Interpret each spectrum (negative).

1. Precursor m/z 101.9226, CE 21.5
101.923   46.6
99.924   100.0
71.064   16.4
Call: Likely inorganic or metal-containing ion. This scan alone may not settle the call. The spectrum may be mixed. Retention 10.0 min.

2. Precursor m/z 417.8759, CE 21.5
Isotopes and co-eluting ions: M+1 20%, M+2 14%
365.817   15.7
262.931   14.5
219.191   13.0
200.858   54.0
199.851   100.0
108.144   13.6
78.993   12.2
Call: Likely inorganic or metal-containing ion. This scan alone may not settle the call. Retention 10.0 min.

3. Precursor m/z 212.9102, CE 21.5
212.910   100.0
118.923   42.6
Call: Likely inorganic or metal-containing ion. Retention 10.1 min.

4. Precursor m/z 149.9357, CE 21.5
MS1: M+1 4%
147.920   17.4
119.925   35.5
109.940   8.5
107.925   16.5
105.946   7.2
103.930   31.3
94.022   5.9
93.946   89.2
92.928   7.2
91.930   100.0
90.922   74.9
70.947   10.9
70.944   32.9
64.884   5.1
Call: Likely inorganic or metal-containing ion. Retention 10.1 min.

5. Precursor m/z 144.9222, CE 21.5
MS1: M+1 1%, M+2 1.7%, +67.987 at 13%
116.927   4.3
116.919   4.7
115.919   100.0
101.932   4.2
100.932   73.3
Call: Likely inorganic or metal-containing ion. Retention 10.1 min.

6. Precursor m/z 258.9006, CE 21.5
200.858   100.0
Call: Likely inorganic or metal-containing ion. This scan alone may not settle the call. Retention 10.1 min.

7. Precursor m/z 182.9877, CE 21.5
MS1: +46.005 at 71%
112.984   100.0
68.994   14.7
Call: Likely inorganic or metal-containing ion. This scan alone may not settle the call. Retention 10.1 min.

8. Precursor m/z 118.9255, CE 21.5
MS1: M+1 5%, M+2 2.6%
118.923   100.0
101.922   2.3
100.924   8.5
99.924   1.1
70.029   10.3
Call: Likely inorganic or metal-containing ion. Retention 10.1 min.

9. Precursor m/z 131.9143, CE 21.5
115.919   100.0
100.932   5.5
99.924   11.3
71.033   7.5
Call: Likely inorganic or metal-containing ion. This scan alone may not settle the call. Retention 10.1 min.

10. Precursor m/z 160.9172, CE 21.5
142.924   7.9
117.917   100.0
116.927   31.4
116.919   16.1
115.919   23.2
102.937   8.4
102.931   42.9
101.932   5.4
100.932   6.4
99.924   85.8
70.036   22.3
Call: Likely inorganic or metal-containing ion. The spectrum may be mixed. Retention 10.1 min.

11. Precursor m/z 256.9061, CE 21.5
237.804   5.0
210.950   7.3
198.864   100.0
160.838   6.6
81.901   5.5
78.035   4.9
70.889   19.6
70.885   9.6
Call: Likely inorganic or metal-containing ion. Retention 10.1 min.

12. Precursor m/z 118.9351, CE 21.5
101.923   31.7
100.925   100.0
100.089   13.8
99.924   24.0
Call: Likely inorganic or metal-containing ion. This scan alone may not settle the call. The spectrum may be mixed. Retention 10.1 min.

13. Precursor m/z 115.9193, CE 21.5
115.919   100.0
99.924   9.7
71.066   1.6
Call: Likely inorganic or metal-containing ion. This scan alone may not settle the call. Retention 10.2 min.

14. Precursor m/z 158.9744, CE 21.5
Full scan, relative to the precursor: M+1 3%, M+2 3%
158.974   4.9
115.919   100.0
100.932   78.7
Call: Likely inorganic or metal-containing ion. Retention 10.2 min.

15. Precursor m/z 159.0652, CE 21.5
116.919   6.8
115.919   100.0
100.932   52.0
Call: Likely inorganic or metal-containing ion. The spectrum may be mixed. Retention 10.2 min.

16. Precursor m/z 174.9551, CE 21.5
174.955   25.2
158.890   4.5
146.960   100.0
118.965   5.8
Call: Likely inorganic or metal-containing ion. Retention 10.2 min.

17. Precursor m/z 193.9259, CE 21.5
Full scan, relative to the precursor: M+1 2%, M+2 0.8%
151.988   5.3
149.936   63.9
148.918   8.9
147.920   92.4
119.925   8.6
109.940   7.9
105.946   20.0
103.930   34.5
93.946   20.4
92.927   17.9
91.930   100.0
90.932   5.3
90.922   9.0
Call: Likely inorganic or metal-containing ion. Retention 10.2 min.

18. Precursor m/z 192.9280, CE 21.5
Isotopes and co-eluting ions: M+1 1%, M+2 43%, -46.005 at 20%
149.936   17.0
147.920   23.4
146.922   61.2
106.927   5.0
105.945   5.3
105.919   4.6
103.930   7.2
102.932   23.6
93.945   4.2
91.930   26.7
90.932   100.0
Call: Likely inorganic or metal-containing ion. Retention 10.2 min.

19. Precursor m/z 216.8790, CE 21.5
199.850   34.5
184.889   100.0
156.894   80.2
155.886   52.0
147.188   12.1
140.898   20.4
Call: Likely inorganic or metal-containing ion. Retention 10.2 min.

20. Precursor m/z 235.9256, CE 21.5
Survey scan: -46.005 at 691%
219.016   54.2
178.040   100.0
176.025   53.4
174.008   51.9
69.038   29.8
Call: Likely inorganic or metal-containing ion. This scan alone may not settle the call. Retention 10.2 min.

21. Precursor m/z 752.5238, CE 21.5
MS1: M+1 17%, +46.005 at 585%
752.522   100.0 = precursor
565.459   5.3 = C31H66O6P- loss of C11H9NO2
437.885   4.4
390.041   4.4
293.249   47.8 = C19H33O2-
286.138   5.0
279.233   68.6 = C18H31O2-
277.215   4.6
152.995   4.7 = C3H6O5P-
124.113   4.4 = C8H14N-
85.002   4.8
Call: Ion formula probably C42H75NO8P-. Retention 10.2 min.

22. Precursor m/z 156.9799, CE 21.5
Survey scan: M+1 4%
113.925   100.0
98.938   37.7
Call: Likely inorganic or metal-containing ion. Retention 10.2 min.

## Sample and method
Organism: Solanum lycopersicum
Acquired on: Thermo Q Exactive Plus Orbitrap
Method: C30 reversed phase, negative mode
Treatment: control (no waterlogging)
Strain: Moneymaker
Material: roots
Extract: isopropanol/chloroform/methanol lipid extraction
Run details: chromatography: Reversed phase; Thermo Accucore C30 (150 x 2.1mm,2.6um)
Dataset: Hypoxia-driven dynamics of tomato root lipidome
